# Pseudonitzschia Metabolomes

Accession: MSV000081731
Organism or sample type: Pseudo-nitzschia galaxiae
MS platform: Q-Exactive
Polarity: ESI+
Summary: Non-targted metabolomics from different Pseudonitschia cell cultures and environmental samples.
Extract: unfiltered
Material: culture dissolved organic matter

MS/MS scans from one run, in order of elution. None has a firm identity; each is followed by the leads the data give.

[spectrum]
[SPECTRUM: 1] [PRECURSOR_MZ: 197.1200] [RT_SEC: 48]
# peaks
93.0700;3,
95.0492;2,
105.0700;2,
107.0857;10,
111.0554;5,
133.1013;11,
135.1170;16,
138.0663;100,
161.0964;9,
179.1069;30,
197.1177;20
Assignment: Ion formula C11H17O3+; adduct and structure open.

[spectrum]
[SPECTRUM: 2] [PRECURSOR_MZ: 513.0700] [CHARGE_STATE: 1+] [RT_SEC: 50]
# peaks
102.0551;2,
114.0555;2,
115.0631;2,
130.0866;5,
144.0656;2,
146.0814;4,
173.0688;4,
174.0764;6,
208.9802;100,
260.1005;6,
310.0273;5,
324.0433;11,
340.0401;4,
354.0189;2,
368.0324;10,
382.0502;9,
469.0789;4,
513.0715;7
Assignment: Fragments with one fitting formula: 174.0764 C7H12NO4+, 130.0866 C6H12NO2+. No confident formula. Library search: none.

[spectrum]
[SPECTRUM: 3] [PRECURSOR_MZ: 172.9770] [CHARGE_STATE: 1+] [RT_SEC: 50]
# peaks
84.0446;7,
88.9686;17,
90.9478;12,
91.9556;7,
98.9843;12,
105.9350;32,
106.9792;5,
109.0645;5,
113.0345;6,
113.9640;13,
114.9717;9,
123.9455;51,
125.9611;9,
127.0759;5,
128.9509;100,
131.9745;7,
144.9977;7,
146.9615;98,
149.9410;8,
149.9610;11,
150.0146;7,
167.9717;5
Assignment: Likely inorganic or metal-containing ion.

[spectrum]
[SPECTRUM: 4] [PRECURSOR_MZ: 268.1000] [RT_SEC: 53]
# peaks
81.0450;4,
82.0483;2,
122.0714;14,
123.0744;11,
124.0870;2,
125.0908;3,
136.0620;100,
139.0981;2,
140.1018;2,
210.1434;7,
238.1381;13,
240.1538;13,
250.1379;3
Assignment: No confident formula. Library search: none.

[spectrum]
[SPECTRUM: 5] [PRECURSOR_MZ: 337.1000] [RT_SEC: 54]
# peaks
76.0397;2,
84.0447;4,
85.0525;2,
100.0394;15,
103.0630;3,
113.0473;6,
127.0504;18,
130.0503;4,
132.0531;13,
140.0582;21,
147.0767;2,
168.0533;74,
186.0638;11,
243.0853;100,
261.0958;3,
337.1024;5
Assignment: Fragments with one fitting formula: 127.0504 C5H7N2O2+, 100.0394 C4H6NO2+. No confident formula. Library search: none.

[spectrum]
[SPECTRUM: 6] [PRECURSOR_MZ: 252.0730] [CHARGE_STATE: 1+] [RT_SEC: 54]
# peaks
136.0621;33 <C5H6N5+ protonated adenine>,
148.0616;4,
162.0778;53 <C7H8N5+ loss of C2H2O4>,
166.0730;2,
188.0569;19 <C8H6N5O+ loss of CH2O2 + H2O>,
192.0519;30 <C7H6N5O2+ from *C(Nc1ncnc2[nH]cnc12)C(=O)O>,
192.0995;2,
206.0675;18 <C8H8N5O2+ loss of CH2O2>,
216.0518;2 <C9H6N5O2+ loss of 2 H2O>,
234.0389;1,
234.0618;17 <C9H8N5O3+ loss of H2O>,
234.1125;3,
252.0724;100 <C9H10N5O4+ (precursor)>
Assignment: Likely 2-(9H-purin-6-ylamino)butanedioic acid, O=C(O)CC(Nc1ncnc2[nH]cnc12)C(=O)O (C9H9N5O4, [M+H]+). Class: Carboxylic acids and derivatives.
Possible structures for C9H9N5O4 [M+H]+ (probability): 2-(9H-purin-6-ylamino)butanedioic acid, O=C(O)CC(Nc1ncnc2[nH]cnc12)C(=O)O: 0.70; something else: 0.30

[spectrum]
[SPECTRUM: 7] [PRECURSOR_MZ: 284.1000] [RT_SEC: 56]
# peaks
138.0664;15 <C6H8N3O+>,
139.0703;13,
152.0570;100 <C5H6N5O+>,
153.0410;3
Assignment: Ion formula probably C10H14N5O5+.
Possible structures for C10H13N5O5 [M+H]+ (probability): Guanosine, Nc1nc2c(ncn2C2OC(CO)C(O)C2O)c(=O)[nH]1: 0.30; something else: 0.70

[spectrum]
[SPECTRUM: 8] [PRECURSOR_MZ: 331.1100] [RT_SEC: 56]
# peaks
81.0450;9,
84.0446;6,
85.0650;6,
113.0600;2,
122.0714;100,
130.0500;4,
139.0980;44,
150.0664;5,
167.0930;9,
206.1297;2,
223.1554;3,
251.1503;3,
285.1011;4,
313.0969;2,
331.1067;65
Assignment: Fragments with one fitting formula: 122.0714 C6H8N3+, 85.0650 C5H9O+, 84.0446 C4H6NO+, 81.0450 C4H5N2+. No confident formula. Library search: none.

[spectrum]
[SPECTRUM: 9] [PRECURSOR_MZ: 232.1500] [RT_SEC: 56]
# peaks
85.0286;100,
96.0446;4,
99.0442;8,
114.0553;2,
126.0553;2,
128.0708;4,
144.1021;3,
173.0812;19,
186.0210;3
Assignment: No confident formula. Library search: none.

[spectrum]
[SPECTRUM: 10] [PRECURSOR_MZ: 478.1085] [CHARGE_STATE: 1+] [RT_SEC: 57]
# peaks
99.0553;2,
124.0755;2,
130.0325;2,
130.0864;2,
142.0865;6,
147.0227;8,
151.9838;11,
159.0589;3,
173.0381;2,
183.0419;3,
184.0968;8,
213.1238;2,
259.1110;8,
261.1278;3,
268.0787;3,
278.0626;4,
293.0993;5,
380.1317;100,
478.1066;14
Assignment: Mass differences fit H3PO4 to 380.1317. Fragments with one fitting formula: 142.0865 C7H12NO2+. No confident formula. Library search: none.

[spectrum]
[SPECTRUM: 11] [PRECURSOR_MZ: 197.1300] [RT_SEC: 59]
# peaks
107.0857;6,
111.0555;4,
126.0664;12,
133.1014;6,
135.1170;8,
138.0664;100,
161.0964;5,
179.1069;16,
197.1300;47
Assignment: Fragments with one fitting formula: 135.1170 C10H15+, 133.1014 C10H13+, 107.0857 C8H11+. No confident formula. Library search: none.

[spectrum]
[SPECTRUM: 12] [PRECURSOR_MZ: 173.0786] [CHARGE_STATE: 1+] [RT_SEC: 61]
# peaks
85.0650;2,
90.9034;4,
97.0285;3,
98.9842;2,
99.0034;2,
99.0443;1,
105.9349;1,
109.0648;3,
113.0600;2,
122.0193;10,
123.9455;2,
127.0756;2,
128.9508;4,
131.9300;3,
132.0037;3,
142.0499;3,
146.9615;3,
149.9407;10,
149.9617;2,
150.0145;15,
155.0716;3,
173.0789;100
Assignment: Ion formula probably C6H14NaO4+. A better scan would help confirm this.

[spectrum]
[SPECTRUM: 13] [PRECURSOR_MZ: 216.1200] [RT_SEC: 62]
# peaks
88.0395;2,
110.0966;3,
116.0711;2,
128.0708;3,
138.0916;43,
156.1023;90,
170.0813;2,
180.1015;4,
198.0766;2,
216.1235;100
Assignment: No confident formula. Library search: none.

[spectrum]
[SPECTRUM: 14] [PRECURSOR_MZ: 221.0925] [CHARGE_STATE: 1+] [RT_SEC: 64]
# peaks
94.0647;2,
130.0654;37 <C9H8N+ loss of C2H5NO3>,
132.0446;13 <C8H6NO+ loss of C3H7NO2>,
157.0764;45 <C10H9N2+ loss of CH2O2 + H2O>,
158.0604;59 <C10H8NO+ loss of CH5NO2>,
161.0960;2,
162.0551;3,
175.0869;100 <C10H11N2O+ loss of CH2O2>,
176.0709;3,
186.0551;3,
203.0817;38 <C11H11N2O2+ loss of H2O>,
204.0658;4 <C11H10NO3+ loss of NH3>,
221.0933;26 <C11H13N2O3+ (precursor)>
Assignment: [M+H]+ of C11H12N2O3; best candidate, uncertain: Oxindolylalanine, NC(CC1C(=O)Nc2ccccc21)C(=O)O. Class: Indoles and derivatives.
Possible structures for C11H12N2O3 [M+H]+ (probability): Oxindolylalanine, NC(CC1C(=O)Nc2ccccc21)C(=O)O: 0.64; O=C(O)C1CC2c3ccccc3NOC2N1: 0.04; 2-(3-amino-2-oxo-3,4-dihydro-1H-quinolin-4-yl)acetic acid, NC1C(=O)Nc2ccccc2C1CC(=O)O: 0.04; O=C(O)C1CC2(O)c3ccccc3NC2N1: 0.03; something else: 0.25

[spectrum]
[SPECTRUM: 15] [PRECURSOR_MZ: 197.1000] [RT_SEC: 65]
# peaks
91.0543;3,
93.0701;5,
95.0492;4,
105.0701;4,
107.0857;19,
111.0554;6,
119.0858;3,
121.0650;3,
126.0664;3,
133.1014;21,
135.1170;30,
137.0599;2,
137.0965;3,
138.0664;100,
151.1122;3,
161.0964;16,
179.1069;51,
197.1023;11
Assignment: Fragments with one fitting formula: 135.1170 C10H15+, 133.1014 C10H13+, 107.0857 C8H11+, 93.0701 C7H9+. No confident formula. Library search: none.

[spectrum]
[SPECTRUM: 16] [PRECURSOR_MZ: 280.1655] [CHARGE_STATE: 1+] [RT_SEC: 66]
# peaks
76.0219;6,
84.0445;3,
115.0868;100 <C5H11N2O+>,
120.0809;11 <C8H10N+>,
122.0271;2,
130.0325;13,
130.0499;9 <C5H8NO3+>,
132.0352;3,
158.0274;9,
166.0864;6 <C9H12NO2+>,
168.0534;7,
173.0925;9 <C7H13N2O3+>,
176.0379;51,
186.0639;9,
204.0744;13,
205.0641;3,
217.0831;3,
232.0521;4,
238.0648;9,
246.1125;3,
250.0620;15,
263.1390;26 <C14H19N2O3+ loss of NH3>
Assignment: Likely formula C14H21N3O3 ([M+H]+, ion C14H22N3O3+). A better scan would help confirm this.

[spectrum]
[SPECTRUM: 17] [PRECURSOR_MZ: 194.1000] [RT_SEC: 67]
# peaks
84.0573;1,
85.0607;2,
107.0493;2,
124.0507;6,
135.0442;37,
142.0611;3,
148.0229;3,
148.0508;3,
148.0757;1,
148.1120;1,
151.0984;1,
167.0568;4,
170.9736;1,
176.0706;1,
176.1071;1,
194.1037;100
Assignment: No confident formula. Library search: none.

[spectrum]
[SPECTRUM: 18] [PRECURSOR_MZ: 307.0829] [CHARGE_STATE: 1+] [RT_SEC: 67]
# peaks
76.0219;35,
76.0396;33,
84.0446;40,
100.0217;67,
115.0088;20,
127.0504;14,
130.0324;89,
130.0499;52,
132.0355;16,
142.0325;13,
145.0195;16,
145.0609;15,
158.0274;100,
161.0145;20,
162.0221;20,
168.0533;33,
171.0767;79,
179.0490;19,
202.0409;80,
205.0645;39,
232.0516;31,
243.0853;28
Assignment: Mass differences fit C2H5NO2 to 232.0516. Fragments with one fitting formula: 127.0504 C5H7N2O2+, 84.0446 C4H6NO+, 76.0396 C2H6NO2+. No confident formula. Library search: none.

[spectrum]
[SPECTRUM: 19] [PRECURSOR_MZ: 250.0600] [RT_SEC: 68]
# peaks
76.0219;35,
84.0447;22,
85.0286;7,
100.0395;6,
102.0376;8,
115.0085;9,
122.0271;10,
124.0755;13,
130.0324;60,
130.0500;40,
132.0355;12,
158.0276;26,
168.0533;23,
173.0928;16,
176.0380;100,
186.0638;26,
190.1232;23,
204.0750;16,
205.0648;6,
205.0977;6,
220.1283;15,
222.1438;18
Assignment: Fragments with one fitting formula: 173.0928 C7H13N2O3+, 130.0500 C5H8NO3+, 100.0395 C4H6NO2+, 85.0286 C4H5O2+, 84.0447 C4H6NO+. No confident formula. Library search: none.

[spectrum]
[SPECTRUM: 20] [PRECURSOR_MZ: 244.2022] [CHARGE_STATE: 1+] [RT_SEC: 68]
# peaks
100.0758;4 <C5H10NO+>,
100.1122;90 <C6H14N+>,
117.1387;5 <C6H17N2+>,
128.0708;5 <C6H10NO2+>,
139.0869;5,
157.0975;8 <C7H13N2O2+ loss of C5H13N>,
180.0661;3,
198.0759;3,
199.1082;3,
209.1653;33 <C12H21N2O+ loss of H2O + NH3>,
226.0716;3,
227.1758;27 <C12H23N2O2+ loss of NH3>,
244.2024;100 <C12H26N3O2+ (precursor)>
Assignment: [M+H]+ of C12H25N3O2; best candidate, uncertain: N'-(6-aminohexyl)hexanediamide, NCCCCCCNC(=O)CCCCC(N)=O.
Possible structures for C12H25N3O2 [M+H]+ (probability): N'-(6-aminohexyl)hexanediamide, NCCCCCCNC(=O)CCCCC(N)=O: 0.51; something else: 0.49

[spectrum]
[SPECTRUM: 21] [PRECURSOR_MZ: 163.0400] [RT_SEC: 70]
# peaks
80.9453;6,
81.0338;27 <C5H5O+ loss of CH6O2S>,
82.0416;4,
84.9601;2,
89.0420;3,
98.9558;2,
99.0442;64 <C5H7O2+ loss of CH4OS>,
101.0422;6 <C5H9S+ loss of CH2O3>,
116.9664;24,
117.0371;97 <C5H9OS+ loss of CH2O2>,
122.0713;4,
127.0215;5 <C6H7OS+ loss of 2 H2O>,
133.0760;3,
135.0807;2,
139.9824;45,
145.0321;8 <C6H9O2S+ loss of H2O>,
145.0763;5,
163.0425;100 <C6H11O3S+ (precursor)>
Assignment: Likely formula C6H10O3S ([M+H]+, ion C6H11O3S+).

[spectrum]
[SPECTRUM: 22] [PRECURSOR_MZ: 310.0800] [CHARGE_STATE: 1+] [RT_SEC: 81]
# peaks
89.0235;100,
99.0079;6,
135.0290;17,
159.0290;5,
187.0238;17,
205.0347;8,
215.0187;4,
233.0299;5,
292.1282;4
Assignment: Fragments with one fitting formula: 159.0290 C6H7O5+, 99.0079 C4H3O3+, 89.0235 C3H5O3+. Formula candidates: C9H17N3O7P+ (score 0.30, explains 80%). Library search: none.
